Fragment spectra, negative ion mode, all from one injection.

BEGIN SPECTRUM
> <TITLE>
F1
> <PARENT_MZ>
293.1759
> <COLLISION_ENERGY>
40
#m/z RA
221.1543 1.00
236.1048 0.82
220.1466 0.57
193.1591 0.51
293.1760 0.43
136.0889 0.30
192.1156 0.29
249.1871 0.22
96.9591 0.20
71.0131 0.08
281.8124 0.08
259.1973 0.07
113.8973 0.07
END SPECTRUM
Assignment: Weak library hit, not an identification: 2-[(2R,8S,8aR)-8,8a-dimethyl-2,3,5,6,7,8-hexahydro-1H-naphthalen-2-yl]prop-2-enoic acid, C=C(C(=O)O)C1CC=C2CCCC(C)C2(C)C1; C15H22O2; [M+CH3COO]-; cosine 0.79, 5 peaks. Ranked ion formulas (unconfirmed): C17H25O4- (score 0.74, explains 69%). Under C17H25O4-: fragment formulas: 221.1543 C14H21O2-, 193.1591 C13H21O-. tR 313 s.

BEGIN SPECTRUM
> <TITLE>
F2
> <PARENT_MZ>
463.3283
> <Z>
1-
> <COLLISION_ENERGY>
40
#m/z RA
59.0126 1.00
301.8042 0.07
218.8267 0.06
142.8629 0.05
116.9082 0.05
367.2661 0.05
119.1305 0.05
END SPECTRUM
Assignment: Tentative composition C24H47O8-. tR 323 s.

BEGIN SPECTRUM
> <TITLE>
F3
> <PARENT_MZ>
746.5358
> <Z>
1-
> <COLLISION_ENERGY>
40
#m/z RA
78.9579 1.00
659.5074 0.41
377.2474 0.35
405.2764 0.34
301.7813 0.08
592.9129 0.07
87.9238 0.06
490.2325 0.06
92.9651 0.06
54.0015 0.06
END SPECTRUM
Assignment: Tentative composition C40H77NO9P-. Another ion of the same compound would help confirm this. tR 313 s.

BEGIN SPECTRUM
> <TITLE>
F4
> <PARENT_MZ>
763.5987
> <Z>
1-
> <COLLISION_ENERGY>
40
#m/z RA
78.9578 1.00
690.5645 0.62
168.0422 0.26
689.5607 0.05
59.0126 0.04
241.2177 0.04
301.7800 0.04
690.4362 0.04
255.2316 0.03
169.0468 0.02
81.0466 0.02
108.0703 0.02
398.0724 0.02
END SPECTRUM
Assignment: Main product ions: 689.5607 C38H78N2O6P-, 241.2177 C15H29O2-, 168.0422 C4H11NO4P-. Tentative composition C41H84N2O8P-. tR 318 s.

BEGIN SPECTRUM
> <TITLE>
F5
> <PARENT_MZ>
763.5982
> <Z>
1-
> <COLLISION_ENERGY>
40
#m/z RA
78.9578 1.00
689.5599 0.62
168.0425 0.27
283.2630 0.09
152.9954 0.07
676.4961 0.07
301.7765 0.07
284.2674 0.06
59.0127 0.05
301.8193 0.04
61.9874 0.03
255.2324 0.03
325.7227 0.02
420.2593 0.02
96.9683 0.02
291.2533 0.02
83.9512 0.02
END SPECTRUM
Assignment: Main product ions: 689.5599 C38H78N2O6P-, 168.0425 C4H11NO4P-, 152.9954 C3H6O5P-. Composition C41H84N2O8P-; not identified further. tR 320 s.

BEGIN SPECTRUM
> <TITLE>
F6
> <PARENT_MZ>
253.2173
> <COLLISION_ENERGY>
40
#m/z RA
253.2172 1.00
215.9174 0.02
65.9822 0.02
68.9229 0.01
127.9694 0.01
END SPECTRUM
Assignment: Tentative composition C16H29O2-. A better scan would help confirm this. tR 327 s.

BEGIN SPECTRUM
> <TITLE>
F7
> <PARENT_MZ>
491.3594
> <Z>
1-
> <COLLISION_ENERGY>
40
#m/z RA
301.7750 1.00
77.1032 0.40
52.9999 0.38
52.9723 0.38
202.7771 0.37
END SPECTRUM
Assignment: Tentative composition C26H51O8-. A better scan would help confirm this. Some main peaks are unassigned, so the spectrum may be mixed. tR 325 s.

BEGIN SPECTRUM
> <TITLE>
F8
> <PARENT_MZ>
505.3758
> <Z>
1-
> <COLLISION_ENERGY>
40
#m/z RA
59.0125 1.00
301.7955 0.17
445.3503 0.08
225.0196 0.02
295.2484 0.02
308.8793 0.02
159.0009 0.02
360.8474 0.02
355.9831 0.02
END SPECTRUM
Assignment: Tentative composition C27H53O8-. A better scan would help confirm this. tR 312 s.

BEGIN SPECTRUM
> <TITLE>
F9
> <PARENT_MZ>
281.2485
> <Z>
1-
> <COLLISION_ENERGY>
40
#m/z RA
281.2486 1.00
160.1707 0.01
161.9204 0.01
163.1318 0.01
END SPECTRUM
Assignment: Composition C18H33O2-; not identified further. A better scan would help confirm this. tR 315 s.

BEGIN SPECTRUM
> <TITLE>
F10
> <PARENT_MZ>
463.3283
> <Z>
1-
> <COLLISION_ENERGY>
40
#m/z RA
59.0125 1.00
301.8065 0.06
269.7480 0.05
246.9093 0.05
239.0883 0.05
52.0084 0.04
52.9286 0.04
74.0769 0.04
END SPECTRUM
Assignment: Tentative composition C24H47O8-. tR 312 s.

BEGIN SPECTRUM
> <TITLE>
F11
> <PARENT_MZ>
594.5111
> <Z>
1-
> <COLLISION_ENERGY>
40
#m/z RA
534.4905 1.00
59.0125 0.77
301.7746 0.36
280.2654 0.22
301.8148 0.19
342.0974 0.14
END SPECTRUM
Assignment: Composition C36H68NO5-; not identified further. tR 325 s.

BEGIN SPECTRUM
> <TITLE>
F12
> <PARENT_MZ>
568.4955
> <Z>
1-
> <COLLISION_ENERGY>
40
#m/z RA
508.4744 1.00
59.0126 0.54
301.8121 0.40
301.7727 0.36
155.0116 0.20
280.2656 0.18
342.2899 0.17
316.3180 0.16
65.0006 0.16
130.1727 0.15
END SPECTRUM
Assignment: Probably Cer 32:1;O2, C32H63NO3, as [M+CH3COO]-. tR 318 s.

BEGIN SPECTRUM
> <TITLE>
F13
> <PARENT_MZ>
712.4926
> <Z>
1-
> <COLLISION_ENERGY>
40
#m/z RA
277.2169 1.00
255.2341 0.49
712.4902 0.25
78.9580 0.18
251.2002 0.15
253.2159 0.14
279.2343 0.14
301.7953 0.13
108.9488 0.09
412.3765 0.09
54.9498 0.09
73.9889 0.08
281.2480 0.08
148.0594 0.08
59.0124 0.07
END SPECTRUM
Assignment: Tentatively the lipid PE 34:3 (C39H72NO8P, [M-H]-). A better scan would help confirm this. tR 316 s.

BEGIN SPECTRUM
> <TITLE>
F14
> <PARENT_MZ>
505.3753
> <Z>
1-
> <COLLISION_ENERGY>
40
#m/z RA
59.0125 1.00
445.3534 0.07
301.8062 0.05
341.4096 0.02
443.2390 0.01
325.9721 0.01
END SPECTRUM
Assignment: Tentative composition C27H53O8-. A better scan would help confirm this. tR 325 s.

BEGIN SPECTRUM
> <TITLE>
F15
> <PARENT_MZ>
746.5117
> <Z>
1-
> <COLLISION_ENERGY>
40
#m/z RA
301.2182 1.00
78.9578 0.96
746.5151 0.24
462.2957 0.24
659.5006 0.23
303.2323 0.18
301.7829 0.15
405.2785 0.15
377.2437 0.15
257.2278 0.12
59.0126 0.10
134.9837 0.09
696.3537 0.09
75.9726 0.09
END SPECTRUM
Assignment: Assigned ions: 405.2785 C28H37O2-, 303.2323 C20H31O2-, 257.2278 C19H29-. C43H73NO7P-; most likely C43H74NO7P as [M-H]-. No structure assigned. tR 323 s.

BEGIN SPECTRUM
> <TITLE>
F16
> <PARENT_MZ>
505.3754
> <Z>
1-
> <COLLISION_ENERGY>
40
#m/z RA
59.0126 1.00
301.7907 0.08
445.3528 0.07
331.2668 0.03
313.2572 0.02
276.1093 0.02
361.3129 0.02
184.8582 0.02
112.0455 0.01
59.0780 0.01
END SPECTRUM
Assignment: Tentative composition C27H53O8-. A better scan would help confirm this. tR 316 s.

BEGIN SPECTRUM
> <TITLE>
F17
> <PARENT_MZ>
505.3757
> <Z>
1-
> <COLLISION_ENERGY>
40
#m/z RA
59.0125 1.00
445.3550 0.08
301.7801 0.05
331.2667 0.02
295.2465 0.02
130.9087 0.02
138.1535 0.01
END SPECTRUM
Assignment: Tentative composition C27H53O8-. A better scan would help confirm this. tR 321 s.

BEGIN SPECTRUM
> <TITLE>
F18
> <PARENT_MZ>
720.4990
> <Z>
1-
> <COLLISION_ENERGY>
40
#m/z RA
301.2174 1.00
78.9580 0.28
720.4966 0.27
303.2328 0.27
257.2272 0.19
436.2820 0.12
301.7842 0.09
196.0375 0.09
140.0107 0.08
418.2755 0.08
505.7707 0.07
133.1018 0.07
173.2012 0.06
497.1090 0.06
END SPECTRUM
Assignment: Tentatively the lipid PE O-36:6 (C41H72NO7P, [M-H]-). tR 314 s.

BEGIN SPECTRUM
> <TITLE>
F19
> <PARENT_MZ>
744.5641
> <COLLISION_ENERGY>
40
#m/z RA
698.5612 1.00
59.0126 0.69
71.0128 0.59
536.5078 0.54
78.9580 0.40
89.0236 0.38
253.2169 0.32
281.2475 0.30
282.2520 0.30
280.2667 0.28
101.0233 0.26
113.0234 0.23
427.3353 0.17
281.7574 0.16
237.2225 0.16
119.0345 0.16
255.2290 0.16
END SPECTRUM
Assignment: Peaks explained: 281.2475 C18H33O2-, 253.2169 C16H29O2-, 89.0236 C3H5O3-, 71.0128 C3H3O2-. Composition C41H78NO10-; not identified further. tR 320 s.

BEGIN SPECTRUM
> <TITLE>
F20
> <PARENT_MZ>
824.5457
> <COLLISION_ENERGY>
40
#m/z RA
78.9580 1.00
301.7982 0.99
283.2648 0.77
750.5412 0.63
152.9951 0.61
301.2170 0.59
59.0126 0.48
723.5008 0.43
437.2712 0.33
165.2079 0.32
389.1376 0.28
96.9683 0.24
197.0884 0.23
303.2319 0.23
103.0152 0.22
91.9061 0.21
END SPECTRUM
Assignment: Assigned ions: 283.2648 C18H35O2-, 152.9951 C3H6O5P-, 78.9580 O3P-. Tentative composition C45H79NO10P-. tR 312 s.

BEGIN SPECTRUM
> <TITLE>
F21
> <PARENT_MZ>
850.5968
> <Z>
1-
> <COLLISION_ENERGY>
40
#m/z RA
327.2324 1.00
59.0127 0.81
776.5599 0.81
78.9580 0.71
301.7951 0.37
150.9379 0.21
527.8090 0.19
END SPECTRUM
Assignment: Tentatively the lipid PC O-38:6 (C46H82NO7P, [M+CH3COO]-). A better scan would help confirm this. tR 326 s.

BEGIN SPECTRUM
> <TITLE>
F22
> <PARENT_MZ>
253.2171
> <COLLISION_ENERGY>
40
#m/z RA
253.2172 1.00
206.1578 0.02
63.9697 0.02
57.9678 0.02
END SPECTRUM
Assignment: Tentative composition C16H29O2-. A better scan would help confirm this. tR 317 s.

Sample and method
Organism: Homo sapiens
Mass spectrometer: Thermo Q Exactive HF hybrid Orbitrap
Preparation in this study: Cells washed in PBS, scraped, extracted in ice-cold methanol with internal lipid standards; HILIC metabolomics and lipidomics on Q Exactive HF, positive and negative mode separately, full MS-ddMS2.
Time: 4 days
Strain: A549
Treatment: mock infection (DMEM only)
Material: A549 cells
Data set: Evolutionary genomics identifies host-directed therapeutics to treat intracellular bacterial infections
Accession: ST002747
